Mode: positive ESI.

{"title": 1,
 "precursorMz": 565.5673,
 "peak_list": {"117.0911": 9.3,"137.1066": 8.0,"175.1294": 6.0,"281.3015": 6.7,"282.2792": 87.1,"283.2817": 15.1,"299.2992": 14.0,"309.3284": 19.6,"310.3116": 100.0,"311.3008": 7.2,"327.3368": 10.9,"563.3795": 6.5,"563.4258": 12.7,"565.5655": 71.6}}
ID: Ion C36H73N2O2+, likely [M+H]+ of C36H72N2O2; structure open. Retention 8.8 min.

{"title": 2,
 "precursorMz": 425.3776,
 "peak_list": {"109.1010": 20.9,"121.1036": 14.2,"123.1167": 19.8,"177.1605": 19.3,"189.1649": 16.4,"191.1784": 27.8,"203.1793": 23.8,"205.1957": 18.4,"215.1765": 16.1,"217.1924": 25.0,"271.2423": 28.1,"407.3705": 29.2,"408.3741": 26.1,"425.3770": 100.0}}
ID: The ion is C30H49O+. Retention 8.8 min.

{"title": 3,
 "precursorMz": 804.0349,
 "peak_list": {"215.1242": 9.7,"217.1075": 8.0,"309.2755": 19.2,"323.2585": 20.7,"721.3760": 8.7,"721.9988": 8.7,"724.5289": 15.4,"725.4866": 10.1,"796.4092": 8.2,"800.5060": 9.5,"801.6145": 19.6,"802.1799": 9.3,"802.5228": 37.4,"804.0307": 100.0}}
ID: No confident formula. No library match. Retention 8.9 min.

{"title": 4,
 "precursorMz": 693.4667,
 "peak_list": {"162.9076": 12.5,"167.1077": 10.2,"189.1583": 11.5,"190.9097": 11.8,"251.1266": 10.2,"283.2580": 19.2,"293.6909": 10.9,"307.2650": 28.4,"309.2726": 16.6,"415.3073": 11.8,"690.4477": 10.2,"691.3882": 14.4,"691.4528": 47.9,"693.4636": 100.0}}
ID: No confident formula. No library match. Retention 8.9 min.

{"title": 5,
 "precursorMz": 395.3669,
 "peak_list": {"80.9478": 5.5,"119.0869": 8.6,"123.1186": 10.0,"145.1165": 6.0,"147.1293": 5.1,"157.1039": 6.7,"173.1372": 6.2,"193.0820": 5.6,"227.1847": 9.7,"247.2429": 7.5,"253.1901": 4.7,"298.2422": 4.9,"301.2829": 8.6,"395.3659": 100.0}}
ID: Ion formula probably C29H47+. A better scan would help confirm this. Retention 8.9 min.

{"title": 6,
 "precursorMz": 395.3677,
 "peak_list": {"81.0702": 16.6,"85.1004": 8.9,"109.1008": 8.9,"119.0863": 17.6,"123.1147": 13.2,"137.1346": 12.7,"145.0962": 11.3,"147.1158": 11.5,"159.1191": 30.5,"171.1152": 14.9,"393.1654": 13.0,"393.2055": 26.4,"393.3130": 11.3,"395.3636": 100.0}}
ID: Low-mass fragments fit 145.0962 C6H13N2O2+, 109.1008 C8H13+, 85.1004 C6H13+, 81.0702 C6H9+. No confident formula. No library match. Retention 8.9 min.

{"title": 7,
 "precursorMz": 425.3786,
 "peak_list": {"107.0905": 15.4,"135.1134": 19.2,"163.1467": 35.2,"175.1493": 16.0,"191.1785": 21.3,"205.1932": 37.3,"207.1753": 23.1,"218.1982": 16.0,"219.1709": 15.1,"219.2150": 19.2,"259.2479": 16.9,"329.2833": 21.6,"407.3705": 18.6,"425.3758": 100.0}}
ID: Ion formula probably C30H49O+. Retention 9.1 min.

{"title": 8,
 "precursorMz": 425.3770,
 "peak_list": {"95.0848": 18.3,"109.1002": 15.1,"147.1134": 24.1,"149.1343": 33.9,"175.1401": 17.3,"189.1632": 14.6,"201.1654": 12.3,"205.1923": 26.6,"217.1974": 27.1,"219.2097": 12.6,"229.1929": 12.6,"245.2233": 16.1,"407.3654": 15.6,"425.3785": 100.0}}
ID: The ion is C30H49O+. Retention 9.1 min.

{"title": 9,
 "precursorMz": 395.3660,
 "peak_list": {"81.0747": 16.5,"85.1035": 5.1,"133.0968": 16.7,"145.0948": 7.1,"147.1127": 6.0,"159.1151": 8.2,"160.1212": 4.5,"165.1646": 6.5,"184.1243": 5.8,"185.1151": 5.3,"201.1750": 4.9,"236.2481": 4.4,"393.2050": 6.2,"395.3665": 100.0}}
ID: The ion is C29H47+. A better scan would help confirm this. Retention 9.1 min.

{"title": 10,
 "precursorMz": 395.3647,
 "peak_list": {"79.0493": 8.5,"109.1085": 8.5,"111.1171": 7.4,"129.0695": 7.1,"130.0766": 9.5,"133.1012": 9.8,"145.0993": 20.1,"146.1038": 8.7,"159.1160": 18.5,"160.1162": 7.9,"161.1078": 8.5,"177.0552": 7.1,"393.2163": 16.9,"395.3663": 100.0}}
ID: Ion formula probably C27H48Na+. Retention 9.1 min.

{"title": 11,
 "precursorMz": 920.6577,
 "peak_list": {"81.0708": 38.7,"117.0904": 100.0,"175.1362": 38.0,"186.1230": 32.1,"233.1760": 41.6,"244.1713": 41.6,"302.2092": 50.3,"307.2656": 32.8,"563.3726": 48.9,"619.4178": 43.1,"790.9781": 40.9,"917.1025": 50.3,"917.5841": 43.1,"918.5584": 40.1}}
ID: Ion formula probably C49H95NO12P+. Much of the strong signal is not assigned to this ion. Retention 9.2 min.

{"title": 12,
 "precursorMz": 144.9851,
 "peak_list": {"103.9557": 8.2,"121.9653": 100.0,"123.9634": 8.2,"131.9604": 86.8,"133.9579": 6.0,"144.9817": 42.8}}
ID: Likely inorganic or metal-containing ion. A better scan would help confirm this. Retention 9.2 min.

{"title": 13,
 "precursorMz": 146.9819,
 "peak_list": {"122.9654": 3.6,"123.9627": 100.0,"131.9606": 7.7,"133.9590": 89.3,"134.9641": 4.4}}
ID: Likely inorganic or metal-containing ion. Retention 9.4 min.

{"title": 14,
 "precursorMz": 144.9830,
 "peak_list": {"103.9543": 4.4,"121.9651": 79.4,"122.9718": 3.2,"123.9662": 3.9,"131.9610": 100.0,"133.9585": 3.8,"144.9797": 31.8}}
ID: Likely inorganic or metal-containing ion. Retention 9.5 min.

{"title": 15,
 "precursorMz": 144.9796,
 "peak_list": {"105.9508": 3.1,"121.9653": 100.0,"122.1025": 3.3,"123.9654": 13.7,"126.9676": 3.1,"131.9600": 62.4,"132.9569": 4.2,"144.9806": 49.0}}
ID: Likely inorganic or metal-containing ion. Retention 9.5 min.

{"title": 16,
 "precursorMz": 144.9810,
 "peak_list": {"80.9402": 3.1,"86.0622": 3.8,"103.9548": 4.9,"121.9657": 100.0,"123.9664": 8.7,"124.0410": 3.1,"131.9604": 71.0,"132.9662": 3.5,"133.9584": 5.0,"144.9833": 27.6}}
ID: Likely inorganic or metal-containing ion. Retention 9.6 min.

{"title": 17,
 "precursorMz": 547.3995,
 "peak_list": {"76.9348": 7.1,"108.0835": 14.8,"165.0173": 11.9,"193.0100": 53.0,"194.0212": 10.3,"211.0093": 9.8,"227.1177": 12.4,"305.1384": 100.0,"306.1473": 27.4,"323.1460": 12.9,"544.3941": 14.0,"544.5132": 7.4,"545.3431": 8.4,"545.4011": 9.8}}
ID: Ion C33H55O6+, likely [M+H]+ of C33H54O6; structure open. Retention 9.6 min.

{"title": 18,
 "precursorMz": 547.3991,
 "peak_list": {"113.1333": 12.4,"137.0590": 3.9,"193.0124": [30.9, "C9H5O5+"],"194.0079": 5.1,"211.0240": [7.3, "C9H7O6+"],"293.2035": 4.4,"305.0716": 4.7,"305.1382": [100.0, "C17H21O5+"],"306.1411": 22.1,"323.1457": 40.0,"324.1439": 5.9,"435.2652": 4.9,"545.3392": 5.1,"545.3975": 9.7}}
ID: Ion C33H55O6+, likely [M+H]+ of C33H54O6; structure open. A better scan would help confirm this. Retention 9.6 min.
Structure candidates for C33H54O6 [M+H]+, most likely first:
trioctyl benzene-1,2,4-tricarboxylate, CCCCCCCCOC(=O)c1ccc(C(=O)OCCCCCCCC)c(C(=O)OCCCCCCCC)c1 28%
Tris(2-ethylhexyl)trimellitate, CCCCC(CC)COC(=O)c1ccc(C(=O)OCC(CC)CCCC)c(C(=O)OCC(CC)CCCC)c1 27%
other 45%

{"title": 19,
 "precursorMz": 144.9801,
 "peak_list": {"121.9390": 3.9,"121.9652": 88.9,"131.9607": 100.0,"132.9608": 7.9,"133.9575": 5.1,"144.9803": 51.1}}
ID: Likely inorganic or metal-containing ion. Retention 9.7 min.

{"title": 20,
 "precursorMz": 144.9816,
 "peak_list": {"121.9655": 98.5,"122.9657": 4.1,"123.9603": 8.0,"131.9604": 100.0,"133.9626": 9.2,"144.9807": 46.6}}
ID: Likely inorganic or metal-containing ion. Retention 9.7 min.

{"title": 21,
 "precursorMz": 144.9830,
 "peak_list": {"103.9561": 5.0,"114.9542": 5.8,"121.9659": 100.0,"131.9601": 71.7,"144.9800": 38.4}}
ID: Likely inorganic or metal-containing ion. Retention 9.7 min.

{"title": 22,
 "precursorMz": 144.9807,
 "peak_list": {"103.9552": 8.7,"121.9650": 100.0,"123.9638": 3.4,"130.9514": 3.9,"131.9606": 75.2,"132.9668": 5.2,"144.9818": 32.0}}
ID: Likely inorganic or metal-containing ion. Retention 9.8 min.

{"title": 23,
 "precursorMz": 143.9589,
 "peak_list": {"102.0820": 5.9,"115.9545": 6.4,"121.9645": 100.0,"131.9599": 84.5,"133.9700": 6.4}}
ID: Likely inorganic or metal-containing ion. Retention 9.8 min.

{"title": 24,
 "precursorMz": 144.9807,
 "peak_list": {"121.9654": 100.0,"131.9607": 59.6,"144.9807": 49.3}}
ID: Ion formula probably C2H7ClO3P+. A better scan would help confirm this. Much of the strong signal is not assigned to this ion. Retention 9.9 min.

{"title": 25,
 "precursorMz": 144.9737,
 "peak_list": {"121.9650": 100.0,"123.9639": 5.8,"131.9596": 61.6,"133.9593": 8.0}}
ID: Likely inorganic or metal-containing ion. Retention 10.0 min.

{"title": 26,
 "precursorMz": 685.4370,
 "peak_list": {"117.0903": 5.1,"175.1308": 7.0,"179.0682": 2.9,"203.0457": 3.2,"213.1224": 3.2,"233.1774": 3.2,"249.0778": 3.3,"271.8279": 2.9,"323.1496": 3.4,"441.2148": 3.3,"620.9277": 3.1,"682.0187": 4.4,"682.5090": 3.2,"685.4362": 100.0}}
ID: The ion is C42H63NaO4P+. Another ion of the same compound would help confirm this. Retention 10.0 min.

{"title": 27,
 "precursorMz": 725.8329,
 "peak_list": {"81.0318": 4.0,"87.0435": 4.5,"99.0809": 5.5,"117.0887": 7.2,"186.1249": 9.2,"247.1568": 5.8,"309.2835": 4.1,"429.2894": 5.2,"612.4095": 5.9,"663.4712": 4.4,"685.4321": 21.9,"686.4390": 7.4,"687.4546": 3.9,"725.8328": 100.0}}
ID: Low-mass fragments fit 99.0809 C6H11O+, 87.0435 C4H7O2+. No confident formula. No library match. Retention 10.2 min.

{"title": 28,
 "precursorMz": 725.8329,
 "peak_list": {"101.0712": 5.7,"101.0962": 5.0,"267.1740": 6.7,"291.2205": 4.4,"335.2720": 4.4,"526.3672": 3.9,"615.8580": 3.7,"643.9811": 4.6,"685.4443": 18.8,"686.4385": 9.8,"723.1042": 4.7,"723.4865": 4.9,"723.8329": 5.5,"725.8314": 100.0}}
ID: Low-mass fragments fit 101.0962 C6H13O+, 101.0712 C4H9N2O+. No confident formula. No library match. Retention 10.2 min.

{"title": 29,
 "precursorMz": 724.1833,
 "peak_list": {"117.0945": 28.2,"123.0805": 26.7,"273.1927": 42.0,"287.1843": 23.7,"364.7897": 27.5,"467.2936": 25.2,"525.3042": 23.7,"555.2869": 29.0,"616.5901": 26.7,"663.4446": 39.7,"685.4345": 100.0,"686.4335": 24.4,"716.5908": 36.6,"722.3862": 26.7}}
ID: Low-mass fragments fit 123.0805 C8H11O+. No confident formula. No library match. Retention 10.2 min.
